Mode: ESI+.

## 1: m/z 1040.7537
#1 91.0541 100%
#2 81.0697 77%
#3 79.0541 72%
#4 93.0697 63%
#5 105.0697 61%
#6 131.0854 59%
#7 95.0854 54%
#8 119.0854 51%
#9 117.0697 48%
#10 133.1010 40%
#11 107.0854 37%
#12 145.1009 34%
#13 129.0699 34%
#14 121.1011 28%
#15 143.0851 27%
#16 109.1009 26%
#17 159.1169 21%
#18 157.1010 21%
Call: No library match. No confident formula. Fragments with one fitting formula: 131.0854 C10H11+, 119.0854 C9H11+, 105.0697 C8H9+, 95.0854 C7H11+, 93.0697 C7H9+, 91.0541 C7H7+, 81.0697 C6H9+, 79.0541 C6H7+. Collision energy 27.5.

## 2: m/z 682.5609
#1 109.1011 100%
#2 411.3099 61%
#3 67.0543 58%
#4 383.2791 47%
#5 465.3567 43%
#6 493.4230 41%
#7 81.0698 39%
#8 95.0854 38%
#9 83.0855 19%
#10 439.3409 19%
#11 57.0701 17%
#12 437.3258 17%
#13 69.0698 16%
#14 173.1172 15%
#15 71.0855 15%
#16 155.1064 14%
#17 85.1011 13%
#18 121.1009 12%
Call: Fragments: 411.3099 C24H43O5+, 109.1011 C8H13+. Tentative composition C40H76NO7+. Collision energy 27.5.

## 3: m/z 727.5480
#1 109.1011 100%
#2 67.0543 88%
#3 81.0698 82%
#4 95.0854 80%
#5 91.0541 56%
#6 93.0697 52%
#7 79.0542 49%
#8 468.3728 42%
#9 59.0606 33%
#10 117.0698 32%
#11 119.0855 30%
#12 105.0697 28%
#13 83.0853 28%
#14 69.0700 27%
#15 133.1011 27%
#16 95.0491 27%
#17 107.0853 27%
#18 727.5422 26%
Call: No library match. Tentative formulas, best first: C41H71N6O5+ 0.10. Fragments with one fitting formula: 109.1011 C8H13+, 95.0854 C7H11+, 93.0697 C7H9+, 91.0541 C7H7+, 81.0698 C6H9+, 79.0542 C6H7+, 67.0543 C5H7+, 59.0606 C2H7N2+. Collision energy 27.5.

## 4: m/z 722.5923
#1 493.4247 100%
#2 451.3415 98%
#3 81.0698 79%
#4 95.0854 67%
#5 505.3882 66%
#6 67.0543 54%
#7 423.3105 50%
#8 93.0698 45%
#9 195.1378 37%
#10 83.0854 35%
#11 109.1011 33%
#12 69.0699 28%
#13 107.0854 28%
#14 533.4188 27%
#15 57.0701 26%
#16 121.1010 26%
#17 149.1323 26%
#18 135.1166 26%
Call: Tentative composition C43H80NO7+. Estimated probability 0.58. Collision energy 27.5.

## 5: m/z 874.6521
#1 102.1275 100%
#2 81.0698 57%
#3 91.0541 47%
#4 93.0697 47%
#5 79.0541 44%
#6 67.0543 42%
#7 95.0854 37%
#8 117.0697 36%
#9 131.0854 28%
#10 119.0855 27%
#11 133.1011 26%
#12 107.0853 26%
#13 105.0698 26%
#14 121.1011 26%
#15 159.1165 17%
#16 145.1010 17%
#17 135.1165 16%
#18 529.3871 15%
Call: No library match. No confident formula. Fragments with one fitting formula: 117.0697 C9H9+, 102.1275 C6H16N+, 95.0854 C7H11+, 93.0697 C7H9+, 91.0541 C7H7+, 81.0698 C6H9+, 79.0541 C6H7+, 67.0543 C5H7+. Collision energy 27.5.

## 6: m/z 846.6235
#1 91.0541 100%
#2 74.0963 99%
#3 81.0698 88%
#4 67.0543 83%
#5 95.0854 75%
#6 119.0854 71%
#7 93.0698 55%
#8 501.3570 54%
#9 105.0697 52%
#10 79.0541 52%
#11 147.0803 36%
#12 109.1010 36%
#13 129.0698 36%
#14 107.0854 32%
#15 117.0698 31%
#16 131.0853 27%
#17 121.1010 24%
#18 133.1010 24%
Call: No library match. No confident formula. Fragments with one fitting formula: 119.0854 C9H11+, 105.0697 C8H9+, 95.0854 C7H11+, 93.0698 C7H9+, 91.0541 C7H7+, 81.0698 C6H9+, 74.0963 C4H12N+, 67.0543 C5H7+. Collision energy 27.5.

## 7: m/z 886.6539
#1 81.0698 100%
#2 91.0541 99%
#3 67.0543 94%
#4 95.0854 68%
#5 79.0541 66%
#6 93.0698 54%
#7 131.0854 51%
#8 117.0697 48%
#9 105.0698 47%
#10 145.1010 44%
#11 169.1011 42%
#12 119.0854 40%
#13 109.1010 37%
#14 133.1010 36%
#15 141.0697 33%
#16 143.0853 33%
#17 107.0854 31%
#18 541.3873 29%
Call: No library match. No confident formula. Fragments with one fitting formula: 131.0854 C10H11+, 117.0697 C9H9+, 95.0854 C7H11+, 93.0698 C7H9+, 91.0541 C7H7+, 81.0698 C6H9+, 79.0541 C6H7+, 67.0543 C5H7+. Collision energy 27.5.

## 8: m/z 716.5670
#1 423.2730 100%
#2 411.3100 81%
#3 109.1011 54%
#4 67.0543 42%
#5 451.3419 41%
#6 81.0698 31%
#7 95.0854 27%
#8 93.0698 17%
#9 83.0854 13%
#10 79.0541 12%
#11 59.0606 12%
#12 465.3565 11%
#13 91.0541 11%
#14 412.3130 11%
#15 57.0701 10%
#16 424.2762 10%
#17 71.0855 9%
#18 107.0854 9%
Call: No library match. No confident formula. Fragments with one fitting formula: 109.1011 C8H13+, 95.0854 C7H11+, 93.0698 C7H9+, 83.0854 C6H11+, 81.0698 C6H9+, 79.0541 C6H7+, 67.0543 C5H7+, 59.0606 C2H7N2+. Collision energy 27.5.

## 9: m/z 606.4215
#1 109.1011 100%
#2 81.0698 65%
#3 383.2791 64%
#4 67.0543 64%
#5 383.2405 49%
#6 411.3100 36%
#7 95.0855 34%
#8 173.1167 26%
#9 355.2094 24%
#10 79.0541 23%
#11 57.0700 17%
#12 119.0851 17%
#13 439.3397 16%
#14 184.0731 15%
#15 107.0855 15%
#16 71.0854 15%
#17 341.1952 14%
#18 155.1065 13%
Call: Tentative composition C32H56N5O6+. Estimated probability 0.76. Collision energy 27.5.

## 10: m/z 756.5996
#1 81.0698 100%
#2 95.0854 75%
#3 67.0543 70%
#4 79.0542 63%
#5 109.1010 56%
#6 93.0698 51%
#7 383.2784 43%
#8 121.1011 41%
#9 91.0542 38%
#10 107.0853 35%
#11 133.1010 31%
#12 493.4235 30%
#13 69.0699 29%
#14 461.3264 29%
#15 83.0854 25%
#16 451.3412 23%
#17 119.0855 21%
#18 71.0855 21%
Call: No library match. Tentative formulas, best first: C43H82NO9+ 0.12. Fragments with one fitting formula: 109.1010 C8H13+, 107.0853 C8H11+, 95.0854 C7H11+, 93.0698 C7H9+, 91.0542 C7H7+, 81.0698 C6H9+, 79.0542 C6H7+, 67.0543 C5H7+. Collision energy 27.5.

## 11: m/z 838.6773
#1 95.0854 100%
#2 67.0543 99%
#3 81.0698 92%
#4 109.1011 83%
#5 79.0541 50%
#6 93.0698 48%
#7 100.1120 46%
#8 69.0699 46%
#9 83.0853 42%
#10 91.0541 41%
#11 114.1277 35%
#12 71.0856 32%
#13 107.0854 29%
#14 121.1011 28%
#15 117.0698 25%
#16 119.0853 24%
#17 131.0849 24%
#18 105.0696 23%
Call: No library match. No confident formula. Fragments with one fitting formula: 109.1011 C8H13+, 100.1120 C6H14N+, 95.0854 C7H11+, 93.0698 C7H9+, 81.0698 C6H9+, 79.0541 C6H7+, 69.0699 C5H9+, 67.0543 C5H7+. Collision energy 27.5.

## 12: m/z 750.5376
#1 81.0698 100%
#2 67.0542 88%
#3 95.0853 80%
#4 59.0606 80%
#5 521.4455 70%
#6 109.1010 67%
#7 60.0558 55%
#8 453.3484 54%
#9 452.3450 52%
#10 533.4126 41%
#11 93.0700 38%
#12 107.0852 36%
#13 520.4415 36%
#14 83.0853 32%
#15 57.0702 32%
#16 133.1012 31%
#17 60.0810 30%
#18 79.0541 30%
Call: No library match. No confident formula. Fragments with one fitting formula: 109.1010 C8H13+, 107.0852 C8H11+, 95.0853 C7H11+, 93.0700 C7H9+, 83.0853 C6H11+, 81.0698 C6H9+, 67.0542 C5H7+, 59.0606 C2H7N2+. Collision energy 27.5.

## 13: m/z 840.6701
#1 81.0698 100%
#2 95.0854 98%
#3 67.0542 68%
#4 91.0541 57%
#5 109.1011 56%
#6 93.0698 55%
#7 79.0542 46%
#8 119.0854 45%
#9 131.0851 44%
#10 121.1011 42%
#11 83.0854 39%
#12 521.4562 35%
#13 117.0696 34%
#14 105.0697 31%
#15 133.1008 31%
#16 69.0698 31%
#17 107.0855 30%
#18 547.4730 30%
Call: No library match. No confident formula. Fragments with one fitting formula: 119.0854 C9H11+, 109.1011 C8H13+, 95.0854 C7H11+, 93.0698 C7H9+, 91.0541 C7H7+, 81.0698 C6H9+, 79.0542 C6H7+, 67.0542 C5H7+. Collision energy 27.5.

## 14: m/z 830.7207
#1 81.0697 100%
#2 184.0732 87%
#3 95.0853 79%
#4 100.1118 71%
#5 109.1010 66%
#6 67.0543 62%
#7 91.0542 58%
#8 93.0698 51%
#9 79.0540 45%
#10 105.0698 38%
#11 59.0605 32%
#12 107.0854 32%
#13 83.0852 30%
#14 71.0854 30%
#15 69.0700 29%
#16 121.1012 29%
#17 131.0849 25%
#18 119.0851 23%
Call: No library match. No confident formula. Fragments with one fitting formula: 109.1010 C8H13+, 100.1118 C6H14N+, 95.0853 C7H11+, 93.0698 C7H9+, 91.0542 C7H7+, 81.0697 C6H9+, 79.0540 C6H7+, 67.0543 C5H7+. Collision energy 27.5.

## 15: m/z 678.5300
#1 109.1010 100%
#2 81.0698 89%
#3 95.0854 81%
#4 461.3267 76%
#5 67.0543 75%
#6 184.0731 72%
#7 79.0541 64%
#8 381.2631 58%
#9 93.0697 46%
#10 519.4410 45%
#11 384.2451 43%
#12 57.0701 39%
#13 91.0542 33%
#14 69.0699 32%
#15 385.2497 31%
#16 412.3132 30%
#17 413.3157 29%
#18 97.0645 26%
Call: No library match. Tentative formulas, best first: C40H72NO7+ 0.85. If right, neutral C40H71NO7, [M+H]+. Fragments with one fitting formula: 109.1010 C8H13+, 95.0854 C7H11+, 93.0697 C7H9+, 91.0542 C7H7+, 81.0698 C6H9+, 79.0541 C6H7+, 67.0543 C5H7+, 57.0701 C4H9+. Collision energy 27.5.

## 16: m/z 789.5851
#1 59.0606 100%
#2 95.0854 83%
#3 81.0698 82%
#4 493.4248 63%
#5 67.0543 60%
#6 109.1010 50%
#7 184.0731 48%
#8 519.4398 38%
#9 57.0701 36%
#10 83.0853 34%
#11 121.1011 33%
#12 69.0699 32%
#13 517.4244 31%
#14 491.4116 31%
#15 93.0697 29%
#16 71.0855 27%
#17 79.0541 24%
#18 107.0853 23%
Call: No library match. No confident formula. Fragments with one fitting formula: 109.1010 C8H13+, 95.0854 C7H11+, 83.0853 C6H11+, 81.0698 C6H9+, 69.0699 C5H9+, 67.0543 C5H7+, 59.0606 C2H7N2+, 57.0701 C4H9+. Collision energy 27.5.

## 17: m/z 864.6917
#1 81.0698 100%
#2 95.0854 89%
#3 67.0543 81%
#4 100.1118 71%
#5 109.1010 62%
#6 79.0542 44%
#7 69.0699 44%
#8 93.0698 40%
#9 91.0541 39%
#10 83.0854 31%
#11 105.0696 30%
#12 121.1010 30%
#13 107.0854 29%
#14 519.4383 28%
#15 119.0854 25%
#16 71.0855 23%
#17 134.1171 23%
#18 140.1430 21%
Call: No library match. No confident formula. Fragments with one fitting formula: 109.1010 C8H13+, 100.1118 C6H14N+, 95.0854 C7H11+, 93.0698 C7H9+, 81.0698 C6H9+, 79.0542 C6H7+, 69.0699 C5H9+, 67.0543 C5H7+. Collision energy 27.5.

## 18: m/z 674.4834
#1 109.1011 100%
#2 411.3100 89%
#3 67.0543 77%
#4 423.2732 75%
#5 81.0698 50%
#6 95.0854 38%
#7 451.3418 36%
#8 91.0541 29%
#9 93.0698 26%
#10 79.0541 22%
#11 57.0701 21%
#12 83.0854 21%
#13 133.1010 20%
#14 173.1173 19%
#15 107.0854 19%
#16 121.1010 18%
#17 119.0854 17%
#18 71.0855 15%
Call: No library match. No confident formula. Fragments with one fitting formula: 109.1011 C8H13+, 95.0854 C7H11+, 93.0698 C7H9+, 91.0541 C7H7+, 81.0698 C6H9+, 79.0541 C6H7+, 67.0543 C5H7+, 57.0701 C4H9+. Collision energy 27.5.

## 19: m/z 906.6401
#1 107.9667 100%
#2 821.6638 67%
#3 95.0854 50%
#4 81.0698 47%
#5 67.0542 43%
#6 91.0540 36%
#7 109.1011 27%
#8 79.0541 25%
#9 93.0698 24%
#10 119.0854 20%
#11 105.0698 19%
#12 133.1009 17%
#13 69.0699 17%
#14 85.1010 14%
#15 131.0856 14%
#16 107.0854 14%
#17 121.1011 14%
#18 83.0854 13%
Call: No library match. No confident formula. Fragments with one fitting formula: 119.0854 C9H11+, 109.1011 C8H13+, 95.0854 C7H11+, 93.0698 C7H9+, 91.0540 C7H7+, 81.0698 C6H9+, 79.0541 C6H7+, 67.0542 C5H7+. Collision energy 27.5.

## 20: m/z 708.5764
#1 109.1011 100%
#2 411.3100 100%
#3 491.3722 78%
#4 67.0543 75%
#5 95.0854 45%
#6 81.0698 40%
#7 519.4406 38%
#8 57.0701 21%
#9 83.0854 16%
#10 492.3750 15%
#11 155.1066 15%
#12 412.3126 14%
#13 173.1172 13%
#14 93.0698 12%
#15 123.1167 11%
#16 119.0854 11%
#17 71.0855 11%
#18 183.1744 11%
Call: Tentative composition C42H78NO7+. Collision energy 27.5.

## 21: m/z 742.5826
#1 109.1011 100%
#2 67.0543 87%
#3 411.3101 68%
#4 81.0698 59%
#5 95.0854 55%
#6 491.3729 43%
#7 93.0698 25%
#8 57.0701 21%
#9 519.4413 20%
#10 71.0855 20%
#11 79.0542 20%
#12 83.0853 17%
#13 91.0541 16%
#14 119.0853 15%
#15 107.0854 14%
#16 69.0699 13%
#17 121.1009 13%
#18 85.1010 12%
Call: Tentative composition C42H80NO9+. This spectrum alone may not be enough to confirm it. Estimated probability 0.64. Collision energy 27.5.

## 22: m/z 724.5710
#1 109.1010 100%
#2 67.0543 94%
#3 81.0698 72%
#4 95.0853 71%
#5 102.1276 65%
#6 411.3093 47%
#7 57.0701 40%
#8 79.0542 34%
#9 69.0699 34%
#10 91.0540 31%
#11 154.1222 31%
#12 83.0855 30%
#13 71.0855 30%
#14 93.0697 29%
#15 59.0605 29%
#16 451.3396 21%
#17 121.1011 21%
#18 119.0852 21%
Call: Tentative composition C42H78NO8+. Estimated probability 0.68. Collision energy 27.5.

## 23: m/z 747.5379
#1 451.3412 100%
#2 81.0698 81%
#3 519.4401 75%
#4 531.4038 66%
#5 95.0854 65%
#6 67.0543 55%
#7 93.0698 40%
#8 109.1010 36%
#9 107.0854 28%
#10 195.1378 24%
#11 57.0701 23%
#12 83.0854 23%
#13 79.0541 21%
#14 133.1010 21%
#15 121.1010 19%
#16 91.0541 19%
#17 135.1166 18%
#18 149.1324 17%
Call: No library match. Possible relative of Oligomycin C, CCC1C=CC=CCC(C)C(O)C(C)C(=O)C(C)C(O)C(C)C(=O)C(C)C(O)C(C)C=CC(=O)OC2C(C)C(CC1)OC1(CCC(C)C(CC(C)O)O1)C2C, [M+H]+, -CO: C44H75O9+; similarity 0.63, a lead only. Tentative formulas, best first: C44H75O9+ 0.13. Fragments with one fitting formula: 109.1010 C8H13+, 107.0854 C8H11+, 95.0854 C7H11+, 93.0698 C7H9+, 83.0854 C6H11+, 81.0698 C6H9+, 67.0543 C5H7+, 57.0701 C4H9+. Collision energy 27.5.

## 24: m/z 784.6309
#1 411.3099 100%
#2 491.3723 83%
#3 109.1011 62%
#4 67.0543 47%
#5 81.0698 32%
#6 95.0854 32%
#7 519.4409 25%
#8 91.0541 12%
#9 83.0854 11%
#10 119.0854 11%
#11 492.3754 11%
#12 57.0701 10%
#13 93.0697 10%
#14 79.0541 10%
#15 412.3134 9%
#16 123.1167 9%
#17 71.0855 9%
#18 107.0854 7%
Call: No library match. No confident formula. Fragments with one fitting formula: 119.0854 C9H11+, 109.1011 C8H13+, 95.0854 C7H11+, 91.0541 C7H7+, 83.0854 C6H11+, 81.0698 C6H9+, 67.0543 C5H7+, 57.0701 C4H9+. Collision energy 27.5.

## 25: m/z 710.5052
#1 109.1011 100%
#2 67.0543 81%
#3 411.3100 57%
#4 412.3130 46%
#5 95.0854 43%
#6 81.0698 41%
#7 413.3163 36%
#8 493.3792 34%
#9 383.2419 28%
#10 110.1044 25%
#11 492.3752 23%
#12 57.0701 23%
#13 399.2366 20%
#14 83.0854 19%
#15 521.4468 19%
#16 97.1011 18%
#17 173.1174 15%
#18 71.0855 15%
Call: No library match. No confident formula. Fragments with one fitting formula: 173.1174 C9H17O3+, 109.1011 C8H13+, 97.1011 C7H13+, 95.0854 C7H11+, 83.0854 C6H11+, 81.0698 C6H9+, 67.0543 C5H7+, 57.0701 C4H9+. Collision energy 27.5.
